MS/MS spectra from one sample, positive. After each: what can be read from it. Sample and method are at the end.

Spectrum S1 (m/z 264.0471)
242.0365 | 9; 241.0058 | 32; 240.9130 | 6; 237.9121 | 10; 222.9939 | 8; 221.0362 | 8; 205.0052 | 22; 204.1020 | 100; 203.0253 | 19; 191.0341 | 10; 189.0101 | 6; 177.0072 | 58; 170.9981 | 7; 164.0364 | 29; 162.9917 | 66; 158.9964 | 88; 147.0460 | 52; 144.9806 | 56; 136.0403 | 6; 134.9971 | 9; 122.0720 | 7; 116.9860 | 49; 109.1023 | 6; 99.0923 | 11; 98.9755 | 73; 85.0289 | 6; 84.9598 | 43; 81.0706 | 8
Low-mass fragments fit 85.0289 C4H5O2+, 81.0706 C6H9+. Formula: undetermined. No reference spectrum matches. It comes off at 0.8 min.

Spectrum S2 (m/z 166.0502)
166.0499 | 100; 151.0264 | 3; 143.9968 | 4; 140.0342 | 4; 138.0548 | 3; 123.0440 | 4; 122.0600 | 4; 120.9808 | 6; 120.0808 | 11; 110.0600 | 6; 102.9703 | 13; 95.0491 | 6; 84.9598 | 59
Reads as calcium adduct ion (CaC2H12N3O3+). (p = 0.59). It comes off at 0.8 min.

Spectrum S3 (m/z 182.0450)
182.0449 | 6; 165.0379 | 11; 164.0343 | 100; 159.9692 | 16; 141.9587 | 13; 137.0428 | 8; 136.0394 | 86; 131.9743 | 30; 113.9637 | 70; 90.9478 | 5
[M+H]+ of C8H7NO4; probably DIBOA, O=C1C(O)Oc2ccccc2N1O or a near isomer. (p = 0.76). It comes off at 0.8 min.
Possible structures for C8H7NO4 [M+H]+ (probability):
- DIBOA, O=C1C(O)Oc2ccccc2N1O: 0.47
- O=C1Nc2ccc(O)cc2OC1O: 0.04
- something else: 0.49
Peak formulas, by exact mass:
- 136.0394 = C7H6NO2+ (CH2O2 lost)
- 164.0343 = C8H6NO3+ (H2O lost)
- 182.0449 = C8H8NO4+ (precursor)

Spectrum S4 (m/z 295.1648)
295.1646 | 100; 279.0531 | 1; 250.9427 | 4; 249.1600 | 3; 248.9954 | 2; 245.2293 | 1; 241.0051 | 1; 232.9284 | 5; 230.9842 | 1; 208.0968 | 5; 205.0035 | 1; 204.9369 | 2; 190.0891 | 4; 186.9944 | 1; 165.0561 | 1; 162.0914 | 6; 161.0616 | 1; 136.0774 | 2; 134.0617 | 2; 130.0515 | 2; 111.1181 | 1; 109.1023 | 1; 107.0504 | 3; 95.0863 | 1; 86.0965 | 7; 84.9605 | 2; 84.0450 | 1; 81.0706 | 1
[M+H]+ of C15H22N2O4; a weak lead is H-Leu-Tyr-OH, CC(C)CC(N)C(=O)NC(Cc1ccc(O)cc1)C(=O)O or something close to it. It comes off at 0.8 min.

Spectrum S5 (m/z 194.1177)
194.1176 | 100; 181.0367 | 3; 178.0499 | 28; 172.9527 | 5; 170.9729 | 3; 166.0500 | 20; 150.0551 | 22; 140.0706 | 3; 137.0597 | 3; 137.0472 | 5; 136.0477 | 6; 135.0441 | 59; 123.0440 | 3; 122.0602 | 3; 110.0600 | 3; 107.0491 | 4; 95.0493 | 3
Likely formula C11H15NO2 ([M+H]+, ion C11H16NO2+). (p = 0.71). It comes off at 0.8 min.
Peak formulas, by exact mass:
- 95.0493 = C6H7O+ (C5H9NO lost)
- 107.0491 = C7H7O+ (C4H9NO lost)
- 110.0600 = C6H8NO+ (C5H8O lost)
- 122.0602 = C7H8NO+ (C4H8O lost)
- 123.0440 = C7H7O2+ (C4H9N lost)
- 135.0441 = C8H7O2+ (C3H9N lost)
- 137.0597 = C8H9O2+ (C3H7N lost)
- 140.0706 = C7H10NO2+ (C4H6 lost)
- 150.0551 = C8H8NO2+ (C3H8 lost)
- 194.1176 = C11H16NO2+ (precursor)

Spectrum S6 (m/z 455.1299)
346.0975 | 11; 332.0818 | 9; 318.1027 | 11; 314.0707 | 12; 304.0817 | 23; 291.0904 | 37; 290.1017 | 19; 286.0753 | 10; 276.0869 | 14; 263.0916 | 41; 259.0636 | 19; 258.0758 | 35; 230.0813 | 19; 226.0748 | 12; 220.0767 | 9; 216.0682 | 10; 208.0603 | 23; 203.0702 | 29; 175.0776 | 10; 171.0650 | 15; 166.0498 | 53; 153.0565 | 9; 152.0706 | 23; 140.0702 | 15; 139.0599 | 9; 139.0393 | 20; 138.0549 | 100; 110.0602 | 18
Tentative formulas, best first: C19H23N2O11+ (score 0.73, explains 97%). Top candidate: [M+H]+ of C19H22N2O11. Assuming C19H23N2O11+: peaks explained: 314.0707 C9H16NO11+, 304.0817 C15H14NO6+, 290.1017 C15H16NO5+, 276.0869 C14H14NO5+, 263.0916 C14H15O5+, 258.0758 C14H12NO4+, 230.0813 C13H12NO3+, 220.0767 C15H10NO+, 208.0603 C10H10NO4+, 203.0702 C12H11O3+, 171.0650 C8H11O4+, 166.0498 C8H8NO3+, 152.0706 C8H10NO2+, 140.0702 C7H10NO2+, 139.0393 C7H7O3+, 138.0549 C7H8NO2+, 110.0602 C6H8NO+. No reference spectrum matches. It comes off at 0.8 min.

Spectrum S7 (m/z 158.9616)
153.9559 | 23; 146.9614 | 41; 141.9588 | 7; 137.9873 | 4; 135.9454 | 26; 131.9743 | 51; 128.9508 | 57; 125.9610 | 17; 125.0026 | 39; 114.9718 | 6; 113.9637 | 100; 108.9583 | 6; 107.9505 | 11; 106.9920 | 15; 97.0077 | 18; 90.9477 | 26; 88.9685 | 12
Reads as inorganic or metal-containing ion. (p = 0.80). It comes off at 0.8 min.

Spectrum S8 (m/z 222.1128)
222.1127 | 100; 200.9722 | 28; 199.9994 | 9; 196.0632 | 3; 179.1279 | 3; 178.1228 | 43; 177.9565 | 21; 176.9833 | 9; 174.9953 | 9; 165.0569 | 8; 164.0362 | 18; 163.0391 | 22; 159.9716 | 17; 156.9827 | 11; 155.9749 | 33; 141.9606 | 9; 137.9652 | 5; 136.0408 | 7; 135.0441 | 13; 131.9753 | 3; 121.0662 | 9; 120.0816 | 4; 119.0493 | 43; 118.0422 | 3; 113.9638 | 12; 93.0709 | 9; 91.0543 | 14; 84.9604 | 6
Composition C12H16NO3+; not identified further. It comes off at 0.8 min.

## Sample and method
Sample origin: Zea mays with Bacillus subtilis
MS platform: Q-Exactive
Preparation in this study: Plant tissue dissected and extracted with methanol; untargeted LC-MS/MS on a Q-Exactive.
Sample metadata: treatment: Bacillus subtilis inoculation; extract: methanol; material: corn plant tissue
Study: Corn-Bacillus Interaction V
